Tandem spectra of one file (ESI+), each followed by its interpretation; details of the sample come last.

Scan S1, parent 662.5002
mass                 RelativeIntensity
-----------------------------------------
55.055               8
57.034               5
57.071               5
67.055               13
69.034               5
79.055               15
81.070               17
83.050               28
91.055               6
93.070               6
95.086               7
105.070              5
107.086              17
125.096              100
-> Small ions: 125.096 C8H13O+, 107.086 C8H11+, 95.086 C7H11+, 93.070 C7H9+, 91.055 C7H7+, 83.050 C5H7O+, 81.070 C6H9+, 79.055 C6H7+, 67.055 C5H7+, 57.034 C3H5O+, 55.055 C4H7+. tR 523 s.

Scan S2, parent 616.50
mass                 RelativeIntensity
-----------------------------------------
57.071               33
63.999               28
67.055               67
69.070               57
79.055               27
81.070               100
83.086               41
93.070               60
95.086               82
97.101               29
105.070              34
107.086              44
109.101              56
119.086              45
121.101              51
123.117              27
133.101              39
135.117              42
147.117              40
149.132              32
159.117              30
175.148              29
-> Best ion formula, uncertain: C39H67O5+. tR 528 s.

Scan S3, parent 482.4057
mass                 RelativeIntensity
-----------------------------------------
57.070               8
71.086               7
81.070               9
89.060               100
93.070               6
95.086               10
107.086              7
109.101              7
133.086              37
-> Small ions: 109.101 C8H13+, 107.086 C8H11+, 95.086 C7H11+, 93.070 C7H9+, 89.060 C4H9O2+, 81.070 C6H9+, 71.086 C5H11+, 57.070 C4H9+. tR 528 s.

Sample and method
Organism or sample type: Euphorbiaceae
Mass spectrometer: Q-Exactive Plus
Preparation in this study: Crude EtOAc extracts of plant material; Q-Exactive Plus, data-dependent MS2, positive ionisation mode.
Sample: extract: ethyl acetate; material: plant crude extract; setting: New Caledonia; method: Q-Exactive Plus, ddMS2, positive mode
Data set: New Caledonian Euphorbiaceae part1
